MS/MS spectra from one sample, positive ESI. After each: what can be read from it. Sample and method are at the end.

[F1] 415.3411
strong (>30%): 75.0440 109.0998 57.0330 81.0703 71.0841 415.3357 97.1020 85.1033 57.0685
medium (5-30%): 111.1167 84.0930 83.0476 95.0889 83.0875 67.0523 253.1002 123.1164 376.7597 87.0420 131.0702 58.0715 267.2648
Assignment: C24H47O5+; most likely C24H46O5 as [M+H]+. No structure assigned. Confidence 0.79. Retention time: 2.8 min.
Fragment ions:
57.0330 = C3H5O+
57.0685 = C4H9+
71.0841 = C5H11+
75.0440 = C3H7O2+
81.0703 = C6H9+
83.0476 = C5H7O+
97.1020 = C7H13+
109.0998 = C8H13+
111.1167 = C8H15+
123.1164 = C9H15+
131.0702 = C6H11O3+
267.2648 = C18H35O+
415.3357 = C24H47O5+ (precursor)
Chance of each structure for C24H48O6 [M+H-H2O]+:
0.11 3-(2,3-Dihydroxypropoxy)-2-hydroxypropyl stearate, CCCCCCCCCCCCCCCCCC(=O)OCC(O)COCC(O)CO
0.03 [2-(2,3-dihydroxypropoxy)-3-hydroxypropyl] octadecanoate, CCCCCCCCCCCCCCCCCC(=O)OCC(CO)OCC(O)CO
0.86 none of these

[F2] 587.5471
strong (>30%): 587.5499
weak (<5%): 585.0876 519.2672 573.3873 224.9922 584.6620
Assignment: Ion formula C36H72N2NaO2+; adduct and structure open. This ion alone may not settle the call. Retention time: 2.9 min.

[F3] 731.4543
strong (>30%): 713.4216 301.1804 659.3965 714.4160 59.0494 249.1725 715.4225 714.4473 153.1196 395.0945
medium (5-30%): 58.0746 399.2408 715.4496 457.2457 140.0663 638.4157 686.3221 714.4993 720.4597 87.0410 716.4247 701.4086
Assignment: Low-mass fragments fit 59.0494 C3H7O+. Retention time: 2.9 min.

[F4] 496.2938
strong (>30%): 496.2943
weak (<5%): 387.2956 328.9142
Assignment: Tentative composition C28H44NNaO3P+. This ion alone may not settle the call. Retention time: 3.0 min.

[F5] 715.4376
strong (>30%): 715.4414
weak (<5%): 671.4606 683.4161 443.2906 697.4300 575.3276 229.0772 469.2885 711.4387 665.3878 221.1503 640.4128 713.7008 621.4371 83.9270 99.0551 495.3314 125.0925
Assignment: Precursor loses H2O to 697.4300, CH4O to 683.4161. Low-mass fragments fit 99.0551 C4H7N2O+. Retention time: 3.0 min.

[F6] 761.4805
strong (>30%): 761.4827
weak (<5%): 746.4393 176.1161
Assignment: Ion formula C41H70NaO11+; adduct and structure open. This ion alone may not settle the call. Retention time: 3.1 min.

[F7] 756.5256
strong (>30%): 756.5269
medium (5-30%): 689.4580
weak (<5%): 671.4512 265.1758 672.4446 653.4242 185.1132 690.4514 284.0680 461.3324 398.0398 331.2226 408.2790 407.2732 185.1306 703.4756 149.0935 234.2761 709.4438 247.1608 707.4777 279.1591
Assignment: Tentative composition C41H74NO11+. This scan alone may not settle the call. Confidence 0.78. Retention time: 3.1 min.
Fragment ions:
185.1306 = C14H17+
279.1591 = C16H23O4+
284.0680 = C19H10NO2+
331.2226 = C21H31O3+
407.2732 = C31H35+
653.4242 = C36H61O10+
671.4512 = C40H63O8+
672.4446 = C39H62NO8+
689.4580 = C40H65O9+
690.4514 = C39H64NO9+
703.4756 = C41H67O9+
707.4777 = C40H67O10+
756.5269 = C41H74NO11+ (precursor)

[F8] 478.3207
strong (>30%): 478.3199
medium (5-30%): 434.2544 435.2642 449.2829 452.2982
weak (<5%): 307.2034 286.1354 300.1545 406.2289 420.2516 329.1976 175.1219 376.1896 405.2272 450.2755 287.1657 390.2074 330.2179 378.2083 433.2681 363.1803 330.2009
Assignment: Tentative composition C33H40N3+. Confidence 0.81. Retention time: 3.2 min.
Fragment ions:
175.1219 = C11H15N2+
286.1354 = C19H16N3+
329.1976 = C23H25N2+
330.2179 = C24H28N+
405.2272 = C29H29N2+
406.2289 = C28H28N3+
434.2544 = C30H32N3+
478.3199 = C33H40N3+ (precursor)
Chance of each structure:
0.48 CCN=C1C=CC(=C(c2ccc(N(CC)CC)cc2)c2ccc(N(CC)CC)cc2)c2ccccc21 as [M+H]+
0.05 cascade blue, CCNc1cc(C(=C2C=CC(=[N+](CC)CC)C=C2)c2ccc(N(CC)CC)cc2)cc2ccccc12 as [M]+
0.03 CCN=C1C=CC(=C(c2ccc(N(CC)CC)cc2)c2cccc(N(CC)CC)c2)c2ccccc21 as [M+H]+
0.44 none of these

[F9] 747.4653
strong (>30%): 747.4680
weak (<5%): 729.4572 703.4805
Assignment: Likely Nigericin, COC1CC(CC2CCC(C)C(C(C)C(=O)O)O2)OC2(OC(C)(C3CCC(C)(C4OC(C5OC(O)(CO)C(C)CC5C)CC4C)O3)CC2C)C1C or a close isomer (C40H68O11, [M+Na]+). Confidence 0.78. Retention time: 3.2 min.
Fragment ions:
703.4805 = C39H68NaO9+
729.4572 = C40H66NaO10+
747.4680 = C40H68NaO11+ (precursor)
Chance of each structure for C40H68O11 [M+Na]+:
0.22 Nigericin, COC1CC(CC2CCC(C)C(C(C)C(=O)O)O2)OC2(OC(C)(C3CCC(C)(C4OC(C5OC(O)(CO)C(C)CC5C)CC4C)O3)CC2C)C1C
0.04 COC1CC(CC(O)CCC(C)=CC(C)C(=O)O)OC2(OC(C)(C3CCC(C)(C4OC(C5OC(O)(CO)C(C)CC5C)CC4C)O3)CC2C)C1C
0.74 none of these

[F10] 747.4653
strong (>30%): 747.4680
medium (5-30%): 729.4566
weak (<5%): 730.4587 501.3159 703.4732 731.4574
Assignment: Likely Nigericin, COC1CC(CC2CCC(C)C(C(C)C(=O)O)O2)OC2(OC(C)(C3CCC(C)(C4OC(C5OC(O)(CO)C(C)CC5C)CC4C)O3)CC2C)C1C (C40H68O11, [M+Na]+). Confidence 0.72. Retention time: 3.2 min.
Fragment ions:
703.4732 = C39H68NaO9+
729.4566 = C40H66NaO10+
747.4680 = C40H68NaO11+ (precursor)
Chance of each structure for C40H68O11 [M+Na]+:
0.72 Nigericin, COC1CC(CC2CCC(C)C(C(C)C(=O)O)O2)OC2(OC(C)(C3CCC(C)(C4OC(C5OC(O)(CO)C(C)CC5C)CC4C)O3)CC2C)C1C
0.03 CC1CC(C)C(O)(CO)OC1C1CC(C)C(C2(C)CCC(C3(C)CC(C)C4(OC(CC5CCC(C)C(C(C)C(=O)O)O5)CC(CO)C4C)O3)O2)O1
0.25 none of these

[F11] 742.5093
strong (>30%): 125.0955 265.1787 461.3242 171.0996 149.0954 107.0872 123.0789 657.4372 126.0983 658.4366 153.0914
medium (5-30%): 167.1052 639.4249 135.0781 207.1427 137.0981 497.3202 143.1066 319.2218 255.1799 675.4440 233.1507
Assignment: Tentative composition C40H72NO11+. Confidence 0.86. Retention time: 3.3 min.
Fragment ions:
123.0789 = C8H11O+
125.0955 = C8H13O+
143.1066 = C8H15O2+
149.0954 = C10H13O+
153.0914 = C9H13O2+
167.1052 = C10H15O2+
171.0996 = C9H15O3+
233.1507 = C15H21O2+
265.1787 = C16H25O3+
461.3242 = C28H45O5+
639.4249 = C39H59O7+
657.4372 = C39H61O8+
675.4440 = C39H63O9+

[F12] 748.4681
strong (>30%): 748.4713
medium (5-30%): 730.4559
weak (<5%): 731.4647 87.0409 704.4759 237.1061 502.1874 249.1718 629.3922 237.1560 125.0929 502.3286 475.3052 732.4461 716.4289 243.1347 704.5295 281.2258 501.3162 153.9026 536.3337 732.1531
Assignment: Candidate ion formulas, none certain: C40H66N3O10+, score 0.09. Precursor loses H2O to 730.4559, CO2 to 704.4759. Retention time: 3.3 min.

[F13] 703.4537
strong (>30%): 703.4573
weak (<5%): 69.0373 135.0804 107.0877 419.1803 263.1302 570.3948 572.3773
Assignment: Tentative composition C42H64NaO7+. This scan alone may not settle the call. Retention time: 3.3 min.

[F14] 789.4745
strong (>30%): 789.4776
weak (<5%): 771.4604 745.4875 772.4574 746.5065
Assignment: C42H70NaO12+; most likely C42H70O12 as [M+Na]+. No structure assigned. This scan alone may not settle the call. Confidence 0.85. Retention time: 3.4 min.
Fragment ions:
745.4875 = C41H70NaO10+
771.4604 = C42H68NaO11+
789.4776 = C42H70NaO12+ (precursor)
Chance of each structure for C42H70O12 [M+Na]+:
0.12 COC1CC(CC2CCC(C)C(C(C)C(=O)O)O2)OC2(OC(C)(C3CCC(C)(C4OC(C5OC(O)(COC(C)=O)C(C)CC5C)CC4C)O3)CC2C)C1C
0.04 COC1CC(C)OC(CCC(C)C(O)C(C)C2OC(=O)C=CC(C)=CC(O)C(OC)CC3C=CCC(CC(OC)C4(CO4)C(OC)CC(OC)C2C)O3)C1
0.03 COC1CC(CC(O)CCC(C)C=C(C)C(=O)O)OC2(OC(C)(C3CCC(C)(C4OC(C5OC(O)(COC(C)=O)C(C)CC5C)CC4C)O3)CC2C)C1C (in silico)
0.81 none of these

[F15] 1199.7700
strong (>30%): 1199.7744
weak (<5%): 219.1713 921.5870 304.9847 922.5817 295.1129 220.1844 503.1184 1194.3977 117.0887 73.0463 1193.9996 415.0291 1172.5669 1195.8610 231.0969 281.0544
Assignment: Tentatively Antioxidant 1010, CC(C)(C)c1cc(CCC(=O)OCC(COC(=O)CCc2cc(C(C)(C)C)c(O)c(C(C)(C)C)c2)(COC(=O)CCc2cc(C(C)(C)C)c(O)c(C(C)(C)C)c2)COC(=O)CCc2cc(C(C)(C)C)c(O)c(C(C)(C)C)c2)cc(C(C)(C)C)c1O (C73H108O12, [M+Na]+). This scan alone may not settle the call. Confidence 0.59. Retention time: 3.4 min.
Fragment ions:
219.1713 = C13H24NaO+
231.0969 = C12H16NaO3+
281.0544 = C18H10NaO2+
1199.7744 = C73H108NaO12+ (precursor)
Chance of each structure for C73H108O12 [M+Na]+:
0.59 Antioxidant 1010, CC(C)(C)c1cc(CCC(=O)OCC(COC(=O)CCc2cc(C(C)(C)C)c(O)c(C(C)(C)C)c2)(COC(=O)CCc2cc(C(C)(C)C)c(O)c(C(C)(C)C)c2)COC(=O)CCc2cc(C(C)(C)C)c(O)c(C(C)(C)C)c2)cc(C(C)(C)C)c1O
0.41 none of these

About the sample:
Sample origin: Antarctic bacteria
Instrument: Agilent QTOF
Preparation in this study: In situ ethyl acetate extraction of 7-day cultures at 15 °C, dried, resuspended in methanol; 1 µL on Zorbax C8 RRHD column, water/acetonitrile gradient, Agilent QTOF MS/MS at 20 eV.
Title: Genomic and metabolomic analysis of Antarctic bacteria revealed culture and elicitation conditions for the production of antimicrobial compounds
